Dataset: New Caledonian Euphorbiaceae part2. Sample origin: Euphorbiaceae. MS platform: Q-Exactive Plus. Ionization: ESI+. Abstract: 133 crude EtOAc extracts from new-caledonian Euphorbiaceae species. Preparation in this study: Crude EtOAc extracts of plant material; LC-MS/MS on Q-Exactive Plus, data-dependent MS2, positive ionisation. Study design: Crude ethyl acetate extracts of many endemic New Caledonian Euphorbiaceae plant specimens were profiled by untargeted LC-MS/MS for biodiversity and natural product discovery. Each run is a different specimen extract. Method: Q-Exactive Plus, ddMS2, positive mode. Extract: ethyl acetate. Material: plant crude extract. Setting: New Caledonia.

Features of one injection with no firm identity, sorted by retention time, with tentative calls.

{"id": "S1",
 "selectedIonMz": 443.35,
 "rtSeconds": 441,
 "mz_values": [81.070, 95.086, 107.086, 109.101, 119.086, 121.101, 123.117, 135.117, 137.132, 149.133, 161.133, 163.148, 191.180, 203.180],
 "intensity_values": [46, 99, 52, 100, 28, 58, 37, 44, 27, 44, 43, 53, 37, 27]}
Low-mass fragments fit 163.148 C12H19+, 161.133 C12H17+, 149.133 C11H17+, 137.132 C10H17+, 135.117 C10H15+, 123.117 C9H15+, 119.086 C9H11+, 109.101 C8H13+, 107.086 C8H11+, 95.086 C7H11+, 81.070 C6H9+. Formula: undetermined. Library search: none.

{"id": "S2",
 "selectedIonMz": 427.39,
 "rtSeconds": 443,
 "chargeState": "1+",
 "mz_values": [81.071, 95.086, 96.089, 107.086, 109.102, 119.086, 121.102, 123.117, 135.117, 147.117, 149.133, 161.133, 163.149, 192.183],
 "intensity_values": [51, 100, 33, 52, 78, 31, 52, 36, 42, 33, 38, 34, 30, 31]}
Low-mass fragments fit 163.149 C12H19+, 161.133 C12H17+, 149.133 C11H17+, 147.117 C11H15+, 135.117 C10H15+, 123.117 C9H15+, 119.086 C9H11+, 109.102 C8H13+, 107.086 C8H11+, 95.086 C7H11+, 81.071 C6H9+. Formula: undetermined. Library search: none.

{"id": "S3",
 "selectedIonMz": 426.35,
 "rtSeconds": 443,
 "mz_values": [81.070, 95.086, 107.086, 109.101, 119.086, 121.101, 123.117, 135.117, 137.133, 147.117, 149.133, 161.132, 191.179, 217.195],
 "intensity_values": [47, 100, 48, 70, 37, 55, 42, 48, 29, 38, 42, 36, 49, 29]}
Low-mass fragments fit 161.132 C12H17+, 149.133 C11H17+, 147.117 C11H15+, 137.133 C10H17+, 135.117 C10H15+, 123.117 C9H15+, 119.086 C9H11+, 109.101 C8H13+, 107.086 C8H11+, 95.086 C7H11+, 81.070 C6H9+. Formula: undetermined. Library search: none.

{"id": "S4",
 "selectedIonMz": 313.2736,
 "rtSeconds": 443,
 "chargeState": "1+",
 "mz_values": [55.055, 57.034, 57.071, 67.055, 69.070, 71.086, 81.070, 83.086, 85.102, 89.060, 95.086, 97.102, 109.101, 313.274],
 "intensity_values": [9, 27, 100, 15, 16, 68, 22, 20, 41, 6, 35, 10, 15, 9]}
Low-mass fragments fit 109.101 C8H13+, 97.102 C7H13+, 95.086 C7H11+, 89.060 C4H9O2+, 85.102 C6H13+, 83.086 C6H11+, 81.070 C6H9+, 71.086 C5H11+, 69.070 C5H9+, 67.055 C5H7+. Formula: undetermined. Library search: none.

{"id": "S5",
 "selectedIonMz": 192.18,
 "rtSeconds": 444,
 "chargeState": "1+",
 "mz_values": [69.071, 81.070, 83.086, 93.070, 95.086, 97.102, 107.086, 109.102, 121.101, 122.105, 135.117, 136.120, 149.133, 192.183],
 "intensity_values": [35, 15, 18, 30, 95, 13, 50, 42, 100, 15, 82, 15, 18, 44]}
Formula: undetermined. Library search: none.

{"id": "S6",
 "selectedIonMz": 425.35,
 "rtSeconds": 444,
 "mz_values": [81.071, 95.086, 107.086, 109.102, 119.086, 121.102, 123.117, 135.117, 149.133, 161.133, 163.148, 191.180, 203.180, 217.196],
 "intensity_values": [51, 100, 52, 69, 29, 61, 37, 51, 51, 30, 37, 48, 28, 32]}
Low-mass fragments fit 163.148 C12H19+, 161.133 C12H17+, 149.133 C11H17+, 135.117 C10H15+, 123.117 C9H15+, 119.086 C9H11+, 109.102 C8H13+, 107.086 C8H11+, 95.086 C7H11+. Formula: undetermined. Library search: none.

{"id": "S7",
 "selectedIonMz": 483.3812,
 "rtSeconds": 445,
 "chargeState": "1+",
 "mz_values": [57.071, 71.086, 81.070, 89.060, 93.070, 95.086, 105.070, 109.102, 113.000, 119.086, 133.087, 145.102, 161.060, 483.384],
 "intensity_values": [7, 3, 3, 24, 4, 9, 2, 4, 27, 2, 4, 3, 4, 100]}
Low-mass fragments fit 145.102 C11H13+, 133.087 C6H13O3+, 119.086 C9H11+, 109.102 C8H13+, 105.070 C8H9+, 95.086 C7H11+, 93.070 C7H9+, 89.060 C4H9O2+, 81.070 C6H9+, 71.086 C5H11+. Commonly read as 89.060 (polyethylene glycol unit), though other structures fit. Formula: undetermined. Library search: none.

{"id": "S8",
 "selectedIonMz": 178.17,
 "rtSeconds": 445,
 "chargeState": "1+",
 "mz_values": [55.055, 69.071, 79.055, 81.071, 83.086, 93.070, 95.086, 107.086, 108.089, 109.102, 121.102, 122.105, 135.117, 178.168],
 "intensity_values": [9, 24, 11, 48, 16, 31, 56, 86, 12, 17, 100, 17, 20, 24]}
Low-mass fragments fit 135.117 C10H15+. Formula: undetermined. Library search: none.

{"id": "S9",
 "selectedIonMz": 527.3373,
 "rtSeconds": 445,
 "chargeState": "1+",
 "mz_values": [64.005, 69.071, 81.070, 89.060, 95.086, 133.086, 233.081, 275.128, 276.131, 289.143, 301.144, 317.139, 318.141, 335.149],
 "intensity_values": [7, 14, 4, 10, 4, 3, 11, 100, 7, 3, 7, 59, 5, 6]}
Low-mass fragments fit 89.060 C4H9O2+. Formula: undetermined. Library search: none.

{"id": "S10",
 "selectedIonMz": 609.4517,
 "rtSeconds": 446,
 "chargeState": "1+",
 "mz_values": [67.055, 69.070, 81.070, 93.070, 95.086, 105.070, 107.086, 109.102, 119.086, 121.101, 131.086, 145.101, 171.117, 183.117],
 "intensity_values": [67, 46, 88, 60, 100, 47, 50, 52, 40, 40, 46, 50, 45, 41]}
Low-mass fragments fit 171.117 C13H15+, 145.101 C11H13+, 131.086 C10H11+, 119.086 C9H11+, 109.102 C8H13+, 107.086 C8H11+, 105.070 C8H9+, 95.086 C7H11+, 93.070 C7H9+, 81.070 C6H9+, 69.070 C5H9+. Formula: undetermined. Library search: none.

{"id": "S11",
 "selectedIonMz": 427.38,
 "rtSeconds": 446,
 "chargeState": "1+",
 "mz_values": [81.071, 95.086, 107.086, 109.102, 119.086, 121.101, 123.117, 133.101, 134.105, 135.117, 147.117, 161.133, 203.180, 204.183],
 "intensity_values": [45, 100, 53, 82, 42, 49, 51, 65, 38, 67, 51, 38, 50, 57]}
Low-mass fragments fit 161.133 C12H17+, 147.117 C11H15+, 135.117 C10H15+, 133.101 C10H13+, 123.117 C9H15+, 119.086 C9H11+, 109.102 C8H13+, 107.086 C8H11+, 95.086 C7H11+, 81.071 C6H9+. Formula: undetermined. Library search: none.

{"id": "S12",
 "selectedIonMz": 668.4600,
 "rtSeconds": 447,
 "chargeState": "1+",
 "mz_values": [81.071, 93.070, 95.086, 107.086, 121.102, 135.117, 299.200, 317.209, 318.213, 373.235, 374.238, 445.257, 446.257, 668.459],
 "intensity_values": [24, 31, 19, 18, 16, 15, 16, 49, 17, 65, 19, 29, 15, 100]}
Best ion formula, uncertain: C39H64NaO7+. What was isolated is the M+1 isotope of that ion. Confidence 0.58.

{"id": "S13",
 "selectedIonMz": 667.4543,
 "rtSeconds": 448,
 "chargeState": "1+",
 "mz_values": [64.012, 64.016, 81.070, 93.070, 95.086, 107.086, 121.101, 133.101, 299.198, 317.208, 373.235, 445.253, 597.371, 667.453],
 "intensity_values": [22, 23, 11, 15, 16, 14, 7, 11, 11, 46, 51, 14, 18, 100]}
Low-mass fragments fit 133.101 C10H13+, 107.086 C8H11+, 95.086 C7H11+, 93.070 C7H9+, 81.070 C6H9+. Formula: undetermined. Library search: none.

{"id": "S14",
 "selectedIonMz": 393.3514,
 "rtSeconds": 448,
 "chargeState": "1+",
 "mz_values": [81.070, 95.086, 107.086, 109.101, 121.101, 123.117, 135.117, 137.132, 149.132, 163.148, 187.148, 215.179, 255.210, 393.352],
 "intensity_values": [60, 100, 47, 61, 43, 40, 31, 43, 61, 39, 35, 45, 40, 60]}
Low-mass fragments fit 163.148 C12H19+, 149.132 C11H17+, 137.132 C10H17+, 135.117 C10H15+, 123.117 C9H15+, 109.101 C8H13+, 107.086 C8H11+, 95.086 C7H11+, 81.070 C6H9+. Formula: undetermined. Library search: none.

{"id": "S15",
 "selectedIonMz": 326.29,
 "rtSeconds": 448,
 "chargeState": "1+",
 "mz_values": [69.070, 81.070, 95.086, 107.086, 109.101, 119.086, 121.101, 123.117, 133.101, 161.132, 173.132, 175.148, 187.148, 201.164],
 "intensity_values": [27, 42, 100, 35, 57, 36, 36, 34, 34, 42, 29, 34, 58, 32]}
Low-mass fragments fit 123.117 C9H15+, 119.086 C9H11+, 109.101 C8H13+, 107.086 C8H11+, 95.086 C7H11+, 81.070 C6H9+, 69.070 C5H9+. Formula: undetermined. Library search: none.

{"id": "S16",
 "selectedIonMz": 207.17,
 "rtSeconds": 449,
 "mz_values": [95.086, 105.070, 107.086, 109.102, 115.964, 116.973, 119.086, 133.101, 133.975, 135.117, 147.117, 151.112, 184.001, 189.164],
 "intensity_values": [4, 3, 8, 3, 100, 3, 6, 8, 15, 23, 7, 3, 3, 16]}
Formula: undetermined. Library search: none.

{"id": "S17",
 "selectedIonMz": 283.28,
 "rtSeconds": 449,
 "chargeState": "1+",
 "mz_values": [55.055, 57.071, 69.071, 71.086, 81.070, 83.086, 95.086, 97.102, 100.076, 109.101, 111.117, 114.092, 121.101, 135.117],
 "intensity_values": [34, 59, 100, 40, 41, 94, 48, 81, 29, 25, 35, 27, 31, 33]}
Low-mass fragments fit 83.086 C6H11+, 81.070 C6H9+, 71.086 C5H11+, 69.071 C5H9+. Formula: undetermined. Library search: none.

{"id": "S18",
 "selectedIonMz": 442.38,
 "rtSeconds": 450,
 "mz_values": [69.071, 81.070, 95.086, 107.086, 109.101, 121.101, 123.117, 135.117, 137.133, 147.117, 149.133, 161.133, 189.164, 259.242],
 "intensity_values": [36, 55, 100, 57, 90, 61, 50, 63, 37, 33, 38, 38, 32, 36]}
Low-mass fragments fit 161.133 C12H17+, 149.133 C11H17+, 147.117 C11H15+, 137.133 C10H17+, 135.117 C10H15+, 123.117 C9H15+, 109.101 C8H13+, 107.086 C8H11+, 95.086 C7H11+, 81.070 C6H9+, 69.071 C5H9+. Formula: undetermined. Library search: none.

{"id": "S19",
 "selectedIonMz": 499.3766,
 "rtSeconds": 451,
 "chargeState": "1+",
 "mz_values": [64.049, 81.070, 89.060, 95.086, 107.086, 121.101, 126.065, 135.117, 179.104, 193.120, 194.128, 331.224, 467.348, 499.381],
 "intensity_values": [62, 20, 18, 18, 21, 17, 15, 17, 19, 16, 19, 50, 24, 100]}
Low-mass fragments fit 135.117 C10H15+, 107.086 C8H11+, 95.086 C7H11+, 89.060 C4H9O2+, 81.070 C6H9+. Commonly read as 89.060 (polyethylene glycol unit), though other structures fit. Formula: undetermined. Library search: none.

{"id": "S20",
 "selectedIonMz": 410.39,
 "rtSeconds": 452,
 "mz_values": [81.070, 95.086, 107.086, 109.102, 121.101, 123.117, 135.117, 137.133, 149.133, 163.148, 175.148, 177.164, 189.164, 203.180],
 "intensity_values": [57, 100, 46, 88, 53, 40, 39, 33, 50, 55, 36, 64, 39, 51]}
Low-mass fragments fit 163.148 C12H19+, 149.133 C11H17+, 137.133 C10H17+, 135.117 C10H15+, 123.117 C9H15+, 109.102 C8H13+, 107.086 C8H11+, 95.086 C7H11+, 81.070 C6H9+. Formula: undetermined. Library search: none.

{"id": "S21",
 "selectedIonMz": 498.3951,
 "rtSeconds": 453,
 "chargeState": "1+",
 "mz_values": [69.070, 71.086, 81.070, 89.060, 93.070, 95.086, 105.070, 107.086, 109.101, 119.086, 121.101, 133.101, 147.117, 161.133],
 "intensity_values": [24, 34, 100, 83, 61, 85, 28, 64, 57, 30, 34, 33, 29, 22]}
Low-mass fragments fit 161.133 C12H17+, 147.117 C11H15+, 133.101 C10H13+, 119.086 C9H11+, 109.101 C8H13+, 107.086 C8H11+, 105.070 C8H9+, 95.086 C7H11+, 93.070 C7H9+, 89.060 C4H9O2+, 81.070 C6H9+, 69.070 C5H9+. Commonly read as 89.060 (polyethylene glycol unit), though other structures fit. Formula: undetermined. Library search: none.

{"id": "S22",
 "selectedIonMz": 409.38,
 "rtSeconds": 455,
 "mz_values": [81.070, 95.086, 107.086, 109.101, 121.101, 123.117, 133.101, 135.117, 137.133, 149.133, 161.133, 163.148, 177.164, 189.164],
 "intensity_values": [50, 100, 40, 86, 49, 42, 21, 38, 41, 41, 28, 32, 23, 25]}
Low-mass fragments fit 163.148 C12H19+, 161.133 C12H17+, 149.133 C11H17+, 137.133 C10H17+, 135.117 C10H15+, 133.101 C10H13+, 123.117 C9H15+, 109.101 C8H13+, 107.086 C8H11+, 95.086 C7H11+, 81.070 C6H9+. Formula: undetermined. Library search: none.

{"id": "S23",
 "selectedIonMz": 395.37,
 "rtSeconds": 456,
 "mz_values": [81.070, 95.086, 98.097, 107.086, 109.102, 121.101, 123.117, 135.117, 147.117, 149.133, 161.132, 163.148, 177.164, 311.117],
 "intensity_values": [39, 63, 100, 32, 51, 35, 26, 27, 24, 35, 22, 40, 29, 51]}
Low-mass fragments fit 163.148 C12H19+, 161.132 C12H17+, 149.133 C11H17+, 147.117 C11H15+, 135.117 C10H15+, 123.117 C9H15+, 109.102 C8H13+, 107.086 C8H11+, 98.097 C6H12N+, 95.086 C7H11+, 81.070 C6H9+. Formula: undetermined. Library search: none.

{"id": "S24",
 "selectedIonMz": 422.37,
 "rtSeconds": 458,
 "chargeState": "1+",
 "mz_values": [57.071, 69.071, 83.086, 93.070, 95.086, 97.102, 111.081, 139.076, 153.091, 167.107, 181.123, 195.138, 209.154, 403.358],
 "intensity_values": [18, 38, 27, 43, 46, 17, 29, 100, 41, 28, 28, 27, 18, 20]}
Best ion formula, uncertain: C27H49O3+. What was isolated is the M+1 isotope of that ion. Confidence 0.83.

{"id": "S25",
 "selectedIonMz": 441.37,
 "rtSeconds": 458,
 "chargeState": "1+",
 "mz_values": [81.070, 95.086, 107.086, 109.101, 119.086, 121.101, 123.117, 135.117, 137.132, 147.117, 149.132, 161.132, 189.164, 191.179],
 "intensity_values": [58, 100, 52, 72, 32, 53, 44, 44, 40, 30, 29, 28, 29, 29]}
Low-mass fragments fit 161.132 C12H17+, 149.132 C11H17+, 147.117 C11H15+, 137.132 C10H17+, 135.117 C10H15+, 123.117 C9H15+, 119.086 C9H11+, 109.101 C8H13+, 107.086 C8H11+, 95.086 C7H11+, 81.070 C6H9+. Formula: undetermined. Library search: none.

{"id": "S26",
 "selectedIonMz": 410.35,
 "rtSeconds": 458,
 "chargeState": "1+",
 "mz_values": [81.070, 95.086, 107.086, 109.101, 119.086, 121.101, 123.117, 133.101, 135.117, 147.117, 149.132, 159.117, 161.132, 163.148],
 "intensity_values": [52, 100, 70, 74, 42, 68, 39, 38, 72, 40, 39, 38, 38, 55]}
Ion formula C29H45O+; adduct and structure open. What was isolated is the M+1 isotope of that ion. Confidence 0.97.

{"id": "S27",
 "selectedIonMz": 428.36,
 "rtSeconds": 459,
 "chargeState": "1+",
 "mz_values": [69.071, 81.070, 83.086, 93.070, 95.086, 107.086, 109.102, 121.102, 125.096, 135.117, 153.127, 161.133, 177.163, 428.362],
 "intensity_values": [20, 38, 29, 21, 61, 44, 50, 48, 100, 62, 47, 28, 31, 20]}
C29H47O2+; most likely C29H46O2 as [M+H]+. No structure assigned. What was isolated is the M+1 isotope of that ion. Confidence 0.73.

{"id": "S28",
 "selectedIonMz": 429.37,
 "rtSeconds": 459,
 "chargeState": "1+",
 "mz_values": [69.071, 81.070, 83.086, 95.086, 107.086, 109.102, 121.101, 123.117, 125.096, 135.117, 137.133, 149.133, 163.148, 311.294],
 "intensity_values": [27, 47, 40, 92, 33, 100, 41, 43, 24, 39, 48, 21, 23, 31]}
Low-mass fragments fit 163.148 C12H19+, 149.133 C11H17+, 137.133 C10H17+, 135.117 C10H15+, 125.096 C8H13O+, 123.117 C9H15+, 109.102 C8H13+, 107.086 C8H11+, 95.086 C7H11+, 83.086 C6H11+, 81.070 C6H9+, 69.071 C5H9+. Formula: undetermined. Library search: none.

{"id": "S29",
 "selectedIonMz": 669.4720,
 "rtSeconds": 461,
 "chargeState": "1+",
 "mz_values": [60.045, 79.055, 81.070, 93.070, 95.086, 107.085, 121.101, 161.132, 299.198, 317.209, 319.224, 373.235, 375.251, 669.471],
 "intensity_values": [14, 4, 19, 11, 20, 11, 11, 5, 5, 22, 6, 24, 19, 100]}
Low-mass fragments fit 161.132 C12H17+, 107.085 C8H11+, 95.086 C7H11+, 93.070 C7H9+, 81.070 C6H9+, 79.055 C6H7+. Formula: undetermined. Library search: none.
